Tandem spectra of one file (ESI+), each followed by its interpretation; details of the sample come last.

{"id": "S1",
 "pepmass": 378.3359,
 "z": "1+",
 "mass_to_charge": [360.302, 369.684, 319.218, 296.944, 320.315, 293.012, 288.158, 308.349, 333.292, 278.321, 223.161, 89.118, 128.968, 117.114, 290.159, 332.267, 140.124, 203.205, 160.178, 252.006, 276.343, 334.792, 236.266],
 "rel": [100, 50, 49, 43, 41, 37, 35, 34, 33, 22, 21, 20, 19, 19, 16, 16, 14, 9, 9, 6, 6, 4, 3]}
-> The ion is C22H45NNaO2+. Another ion of the same compound would help confirm this. Much of the strong signal is not assigned to this ion. Retention time: 823 s.

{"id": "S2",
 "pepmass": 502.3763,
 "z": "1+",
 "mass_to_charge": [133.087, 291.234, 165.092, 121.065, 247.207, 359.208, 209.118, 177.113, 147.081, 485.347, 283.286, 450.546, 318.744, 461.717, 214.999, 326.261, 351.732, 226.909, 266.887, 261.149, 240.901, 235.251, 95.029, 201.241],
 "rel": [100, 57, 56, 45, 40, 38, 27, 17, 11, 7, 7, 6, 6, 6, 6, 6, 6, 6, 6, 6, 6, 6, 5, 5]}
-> Main product ions: 359.208 C18H31O7+, 247.207 C17H27O+, 165.092 C10H13O2+, 121.065 C8H9O+. [M+NH4]+ of C27H48O7; a weak lead is CCCCCCCCCc1ccc(OCCOCCOCCOCCOCCOCCO)cc1 or something close to it. Likely class: Benzene and substituted derivatives. (p = 0.51). Retention time: 809 s.
Chance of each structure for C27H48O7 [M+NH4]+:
- 37% CCCCCCCCCc1ccc(OCCOCCOCCOCCOCCOCCO)cc1
- 29% CCCCCCC(C)(C)c1ccc(OCCOCCOCCOCCOCCOCCO)cc1
- 4% CCC(C)CCC(CC)c1ccc(OCCOCCOCCOCCOCCOCCO)cc1
- 30% other

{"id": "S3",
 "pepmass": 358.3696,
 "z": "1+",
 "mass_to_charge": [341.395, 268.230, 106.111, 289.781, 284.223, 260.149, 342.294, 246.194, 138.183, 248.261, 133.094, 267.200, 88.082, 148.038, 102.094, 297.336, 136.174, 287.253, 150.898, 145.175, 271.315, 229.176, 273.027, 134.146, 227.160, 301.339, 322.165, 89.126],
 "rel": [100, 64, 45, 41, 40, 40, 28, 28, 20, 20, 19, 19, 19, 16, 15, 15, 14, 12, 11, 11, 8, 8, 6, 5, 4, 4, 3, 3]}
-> Ion formula probably C22H48NO2+. Much of the strong signal is not assigned to this ion. Retention time: 814 s.

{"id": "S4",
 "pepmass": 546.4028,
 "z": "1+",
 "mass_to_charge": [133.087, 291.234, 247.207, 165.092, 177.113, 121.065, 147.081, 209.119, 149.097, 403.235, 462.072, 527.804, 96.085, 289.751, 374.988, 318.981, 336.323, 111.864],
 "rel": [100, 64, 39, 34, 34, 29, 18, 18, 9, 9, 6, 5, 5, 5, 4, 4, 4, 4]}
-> Fragments: 291.234 C19H31O2+, 247.207 C17H27O+, 209.119 C12H17O3+, 165.092 C10H13O2+, 147.081 C10H11O+, 121.065 C8H9O+. [M+NH4]+ of C29H52O8; a weak lead is CCCCCCCCCc1ccc(OCCOCCOCCOCCOCCOCCOCCO)cc1 or something close to it. (p = 0.51). Retention time: 807 s.
Chance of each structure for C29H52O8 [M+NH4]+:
- 21% CCCCCCCCCc1ccc(OCCOCCOCCOCCOCCOCCOCCO)cc1
- 17% CCCCCCC(C)(C)c1ccc(OCCOCCOCCOCCOCCOCCOCCO)cc1
- 62% other

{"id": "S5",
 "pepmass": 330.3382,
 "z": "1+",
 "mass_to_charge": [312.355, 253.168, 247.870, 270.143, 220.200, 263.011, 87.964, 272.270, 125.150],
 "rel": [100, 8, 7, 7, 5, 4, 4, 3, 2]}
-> The ion is C20H44NO2+. Much of the strong signal is not assigned to this ion. Retention time: 825 s.

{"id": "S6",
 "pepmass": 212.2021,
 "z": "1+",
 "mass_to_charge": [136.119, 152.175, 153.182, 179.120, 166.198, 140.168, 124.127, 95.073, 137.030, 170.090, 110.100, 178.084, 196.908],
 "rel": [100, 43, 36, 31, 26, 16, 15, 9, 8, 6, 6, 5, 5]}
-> Ion formula probably C13H26NO+. This scan alone may not settle the call. Much of the strong signal is not assigned to this ion. Retention time: 810 s.

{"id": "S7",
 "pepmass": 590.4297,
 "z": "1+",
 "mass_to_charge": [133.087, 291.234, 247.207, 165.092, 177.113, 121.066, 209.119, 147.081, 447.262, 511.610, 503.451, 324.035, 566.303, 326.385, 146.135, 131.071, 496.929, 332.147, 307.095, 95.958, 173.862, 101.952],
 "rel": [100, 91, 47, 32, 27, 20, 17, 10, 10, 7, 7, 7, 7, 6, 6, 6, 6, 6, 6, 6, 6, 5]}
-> Peaks explained: 291.234 C19H31O2+, 247.207 C17H27O+, 209.119 C12H17O3+, 165.092 C10H13O2+, 147.081 C10H11O+, 121.066 C8H9O+. [M+NH4]+ of C31H56O9; a weak lead is CCCCCCCCCc1ccc(OCCOCCOCCOCCOCCOCCOCCOCCO)cc1 or something close to it. (p = 0.52). Retention time: 809 s.
Chance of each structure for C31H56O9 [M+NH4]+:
- 33% CCCCCCCCCc1ccc(OCCOCCOCCOCCOCCOCCOCCOCCO)cc1
- 4% CCC(C)CCC(CC)c1ccc(OCCOCCOCCOCCOCCOCCOCCOCCO)cc1
- 4% CCCCCCC(C)(C)c1ccc(OCCOCCOCCOCCOCCOCCOCCOCCO)cc1
- 3% CCCCC(CCCC)c1ccc(OCCOCCOCCOCCOCCOCCOCCOCCO)cc1
- 56% other

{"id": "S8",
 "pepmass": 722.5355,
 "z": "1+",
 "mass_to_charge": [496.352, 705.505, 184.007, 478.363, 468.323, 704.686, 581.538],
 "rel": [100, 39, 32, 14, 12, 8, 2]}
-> Ion formula probably C38H77NO9P+. This scan alone may not settle the call. Retention time: 822 s.

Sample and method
Species: Homo sapiens
MS platform: LTQ Orbitrap Velos
Study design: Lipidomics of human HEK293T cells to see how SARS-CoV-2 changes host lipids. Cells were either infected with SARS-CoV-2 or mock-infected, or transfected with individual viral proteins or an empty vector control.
Sample metadata: material: cells; strain: HEK293T; treatment: viral protein orf7b plasmid; time: 48 h
Study: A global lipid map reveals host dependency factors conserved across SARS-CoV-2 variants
